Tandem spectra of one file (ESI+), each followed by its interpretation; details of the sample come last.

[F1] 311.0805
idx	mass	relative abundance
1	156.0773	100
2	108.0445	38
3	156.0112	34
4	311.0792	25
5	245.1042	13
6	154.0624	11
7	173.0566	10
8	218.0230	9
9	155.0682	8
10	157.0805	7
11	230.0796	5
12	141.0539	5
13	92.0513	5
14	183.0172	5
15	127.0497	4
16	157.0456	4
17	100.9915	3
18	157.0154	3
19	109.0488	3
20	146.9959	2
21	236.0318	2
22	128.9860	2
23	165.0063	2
Likely Sulfadimethoxine, COc1cc(NS(=O)(=O)c2ccc(N)cc2)nc(OC)n1 (C12H14N4O4S, [M+H]+). (p = 0.78). It comes off at 4.3 min.
Candidates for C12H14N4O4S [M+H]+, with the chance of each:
Sulfadimethoxine, COc1cc(NS(=O)(=O)c2ccc(N)cc2)nc(OC)n1 (0.78)
sulphamoprine, COc1cc(OC)nc(NS(=O)(=O)c2ccc(N)cc2)n1 (0.09)
Sulfadoxine, COc1ncnc(NS(=O)(=O)c2ccc(N)cc2)c1OC (0.05)
something else (0.08)
Annotated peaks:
108.0445: C6H6NO+
141.0539: C7H9O3+
154.0624: C8H10O3+•
156.0112: C6H6NO2S+ (*S(=O)(=O)c1ccc(N)cc1)
156.0773: C6H10N3O2+ (*Nc1cc(OC)nc(OC)n1)
173.0566: C6H9N2O4+
218.0230: C6H8N3O4S+ (*S(=O)(=O)Nc1cc(OC)nc(OC)n1)
245.1042: C12H13N4O2+
311.0792: C12H15N4O4S+ (precursor)

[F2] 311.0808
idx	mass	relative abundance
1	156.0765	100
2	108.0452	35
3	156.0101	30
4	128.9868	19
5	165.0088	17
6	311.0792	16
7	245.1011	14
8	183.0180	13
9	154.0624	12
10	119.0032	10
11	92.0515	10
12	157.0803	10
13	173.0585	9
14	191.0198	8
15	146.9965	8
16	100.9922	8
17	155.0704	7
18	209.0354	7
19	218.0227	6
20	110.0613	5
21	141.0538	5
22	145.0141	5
Likely Sulfadimethoxine, COc1cc(NS(=O)(=O)c2ccc(N)cc2)nc(OC)n1 (C12H14N4O4S, [M+H]+). Class: Benzene and substituted derivatives. (p = 0.75). It comes off at 4.4 min.
Candidates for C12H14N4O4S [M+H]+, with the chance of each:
Sulfadimethoxine, COc1cc(NS(=O)(=O)c2ccc(N)cc2)nc(OC)n1 (0.75)
sulphamoprine, COc1cc(OC)nc(NS(=O)(=O)c2ccc(N)cc2)n1 (0.09)
Sulfadoxine, COc1ncnc(NS(=O)(=O)c2ccc(N)cc2)c1OC (0.05)
something else (0.11)
Annotated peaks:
108.0452: C6H6NO+
141.0538: C7H9O3+
154.0624: C8H10O3+•
155.0704: C8H11O3+
156.0101: C4H4N4OS+•
156.0765: C6H10N3O2+ (*Nc1cc(OC)nc(OC)n1)
218.0227: C6H8N3O4S+ (*S(=O)(=O)Nc1cc(OC)nc(OC)n1)
311.0792: C12H15N4O4S+ (precursor)

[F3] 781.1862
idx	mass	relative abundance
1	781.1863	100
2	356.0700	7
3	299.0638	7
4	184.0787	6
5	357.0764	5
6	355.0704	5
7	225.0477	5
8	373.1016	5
Likely siloxane background ion. This scan alone may not settle the call. (p = 0.93). It comes off at 10.4 min.

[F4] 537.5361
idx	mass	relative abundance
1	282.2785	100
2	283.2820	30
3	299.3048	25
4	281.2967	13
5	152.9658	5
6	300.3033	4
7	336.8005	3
Tentatively N-[2-(hexadecanoylamino)ethyl]hexadecanamide, CCCCCCCCCCCCCCCC(=O)NCCNC(=O)CCCCCCCCCCCCCCC or a related isomer (C34H68N2O2, [M+H]+). Class: Fatty Acyls. (p = 0.68). It comes off at 11.9 min.
Candidates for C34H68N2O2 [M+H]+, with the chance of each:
N-[2-(hexadecanoylamino)ethyl]hexadecanamide, CCCCCCCCCCCCCCCC(=O)NCCNC(=O)CCCCCCCCCCCCCCC (0.68)
something else (0.32)
Annotated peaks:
282.2785: C18H36NO+
299.3048: C18H39N2O+

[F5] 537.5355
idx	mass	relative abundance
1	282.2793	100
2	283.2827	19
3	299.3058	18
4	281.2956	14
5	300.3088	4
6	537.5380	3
Tentatively N-[2-(hexadecanoylamino)ethyl]hexadecanamide, CCCCCCCCCCCCCCCC(=O)NCCNC(=O)CCCCCCCCCCCCCCC or a related isomer (C34H68N2O2, [M+H]+). Class: Fatty Acyls. (p = 0.68). It comes off at 12.0 min.
Candidates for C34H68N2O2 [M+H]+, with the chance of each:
N-[2-(hexadecanoylamino)ethyl]hexadecanamide, CCCCCCCCCCCCCCCC(=O)NCCNC(=O)CCCCCCCCCCCCCCC (0.68)
something else (0.32)
Annotated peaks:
281.2956: C18H37N2+
282.2793: C18H36NO+
299.3058: C18H39N2O+
537.5380: C34H69N2O2+ (precursor)

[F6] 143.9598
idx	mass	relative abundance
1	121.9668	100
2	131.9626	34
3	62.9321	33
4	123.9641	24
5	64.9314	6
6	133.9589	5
Likely inorganic or metal-containing ion. (p = 0.80). It comes off at 12.0 min.

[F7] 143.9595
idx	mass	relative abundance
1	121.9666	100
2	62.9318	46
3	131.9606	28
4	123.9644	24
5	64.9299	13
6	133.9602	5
Likely inorganic or metal-containing ion. (p = 0.80). It comes off at 12.0 min.

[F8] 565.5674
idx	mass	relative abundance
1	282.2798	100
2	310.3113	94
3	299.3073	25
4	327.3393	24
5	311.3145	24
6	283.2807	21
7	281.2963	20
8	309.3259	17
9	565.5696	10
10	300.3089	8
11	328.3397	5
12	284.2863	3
Tentative composition C36H73N2O2+. The call may need more than this one scan. (p = 0.83). It comes off at 13.1 min.
Candidates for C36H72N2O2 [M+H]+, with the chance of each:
N-[2-(hexadecanoylamino)ethyl]octadecanamide, CCCCCCCCCCCCCCCCCC(=O)NCCNC(=O)CCCCCCCCCCCCCCC (0.11)
CCCCCCCCCCCCCCCC(=O)NCCN(CC)C(=O)CCCCCCCCCCCCCCC (in silico) (0.05)
something else (0.84)
Annotated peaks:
281.2963: C18H37N2+
282.2798: C18H36NO+
309.3259: C20H41N2+
310.3113: C20H40NO+
565.5696: C36H73N2O2+ (precursor)

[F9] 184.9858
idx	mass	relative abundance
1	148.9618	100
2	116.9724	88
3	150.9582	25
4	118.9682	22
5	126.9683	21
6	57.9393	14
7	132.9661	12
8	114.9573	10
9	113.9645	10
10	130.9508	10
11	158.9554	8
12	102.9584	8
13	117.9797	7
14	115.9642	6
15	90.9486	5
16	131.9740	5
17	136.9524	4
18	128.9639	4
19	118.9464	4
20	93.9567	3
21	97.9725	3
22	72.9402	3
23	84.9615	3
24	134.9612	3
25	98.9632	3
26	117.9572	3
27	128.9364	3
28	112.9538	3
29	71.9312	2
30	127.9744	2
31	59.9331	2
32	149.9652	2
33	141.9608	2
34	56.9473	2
Likely inorganic or metal-containing ion. (p = 0.80). It comes off at 13.2 min.

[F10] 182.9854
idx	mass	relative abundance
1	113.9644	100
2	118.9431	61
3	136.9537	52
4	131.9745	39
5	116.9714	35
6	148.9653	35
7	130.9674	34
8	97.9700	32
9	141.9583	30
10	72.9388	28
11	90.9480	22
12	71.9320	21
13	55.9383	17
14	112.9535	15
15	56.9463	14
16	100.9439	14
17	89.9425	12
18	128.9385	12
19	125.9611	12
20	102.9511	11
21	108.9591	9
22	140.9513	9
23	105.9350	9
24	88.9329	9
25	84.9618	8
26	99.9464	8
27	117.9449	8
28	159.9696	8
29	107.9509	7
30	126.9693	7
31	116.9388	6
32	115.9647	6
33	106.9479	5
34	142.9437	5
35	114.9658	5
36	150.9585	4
Likely inorganic or metal-containing ion. (p = 0.80). It comes off at 13.3 min.

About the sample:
MS platform: maXis
Run details: method: C18 reverse phase, positive ESI, maXis Impact; run type: blank
Dataset: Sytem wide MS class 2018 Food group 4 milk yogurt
Tags: yogurt, milk, food, GFOP
